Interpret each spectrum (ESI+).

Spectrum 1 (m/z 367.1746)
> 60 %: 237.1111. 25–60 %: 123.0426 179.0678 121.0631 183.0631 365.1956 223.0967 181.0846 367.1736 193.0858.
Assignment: C17H28NaO7+; most likely C17H28O7 as [M+Na]+. No structure assigned. This scan alone may not settle the call. (p = 0.74). RT = 623 s.
Fragment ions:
367.1736: precursor
183.0631: C7H12NaO4+
121.0631: C6H10NaO+

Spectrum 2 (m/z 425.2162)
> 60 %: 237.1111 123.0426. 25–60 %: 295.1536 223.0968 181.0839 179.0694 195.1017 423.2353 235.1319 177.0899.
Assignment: C20H34NaO8+; most likely C20H34O8 as [M+Na]+. No structure assigned. (p = 0.89). RT = 623 s

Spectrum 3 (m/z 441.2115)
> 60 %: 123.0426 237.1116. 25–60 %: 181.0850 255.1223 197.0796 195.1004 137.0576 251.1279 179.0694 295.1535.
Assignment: Tentative composition C20H34NaO9+. This scan alone may not settle the call. (p = 0.76). RT = 630 s.
Fragment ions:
295.1535: C14H24NaO5+

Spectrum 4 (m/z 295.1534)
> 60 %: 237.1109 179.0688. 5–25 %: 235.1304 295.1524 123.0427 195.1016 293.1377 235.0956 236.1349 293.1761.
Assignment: Tentative composition C14H24NaO5+. (p = 0.80). RT = 631 s.
Fragment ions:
295.1524: precursor
235.1304: C12H20NaO3+
235.0956: C11H16NaO4+
Chance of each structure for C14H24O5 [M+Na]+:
0.16 1,2-bis[(4S)-2,2-dimethyl-1,3-dioxolan-4-yl]but-3-en-2-ol, C=CC(O)(CC1COC(C)(C)O1)C1COC(C)(C)O1
0.84 not listed

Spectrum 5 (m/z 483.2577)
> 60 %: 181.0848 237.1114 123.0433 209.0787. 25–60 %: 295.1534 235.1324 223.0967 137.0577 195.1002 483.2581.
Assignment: Tentative composition C23H40NaO9+. This scan alone may not settle the call. (p = 0.60). RT = 632 s

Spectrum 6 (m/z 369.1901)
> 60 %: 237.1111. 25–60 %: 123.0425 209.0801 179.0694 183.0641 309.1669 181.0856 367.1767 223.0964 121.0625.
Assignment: Tentative composition C19H29O7+. This scan alone may not settle the call. (p = 0.53). RT = 640 s.
Fragment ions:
223.0964: C12H15O4+
183.0641: C9H11O4+
Chance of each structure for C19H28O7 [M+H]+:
0.17 CC1CCC2C(C)C(OC(=O)CCC=O)OC3OC4(C)CCC1C32OO4
0.08 CC1CCC2C(C)C(OC(=O)CCC(=O)O)OC3OC4(C)CCC1C32O4
0.03 CC1C(OC(=O)CCC=O)OC2OC3(C)CCC4(C)CCCC1C24OO3
0.03 CC1CCC2C(C)C(OC(=O)CC(=O)O)OC3OC4(C)CCC1C32CO4
0.69 not listed

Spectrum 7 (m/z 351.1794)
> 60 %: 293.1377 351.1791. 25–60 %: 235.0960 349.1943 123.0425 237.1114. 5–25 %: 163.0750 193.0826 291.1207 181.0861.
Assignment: C17H28NaO6+; most likely C17H28O6 as [M+Na]+. No structure assigned. (p = 0.81). RT = 640 s.
Fragment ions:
351.1791: precursor
291.1207: C14H20NaO5+
235.0960: C11H16NaO4+
193.0826: C9H14NaO3+

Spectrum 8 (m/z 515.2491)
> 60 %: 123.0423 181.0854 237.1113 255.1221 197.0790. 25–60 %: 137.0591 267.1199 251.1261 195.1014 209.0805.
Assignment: Tentative composition C23H40NaO11+. This scan alone may not settle the call. (p = 0.65). RT = 640 s

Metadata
Organism: Ceratotherium simum simum
Acquired on: maXis
Preparation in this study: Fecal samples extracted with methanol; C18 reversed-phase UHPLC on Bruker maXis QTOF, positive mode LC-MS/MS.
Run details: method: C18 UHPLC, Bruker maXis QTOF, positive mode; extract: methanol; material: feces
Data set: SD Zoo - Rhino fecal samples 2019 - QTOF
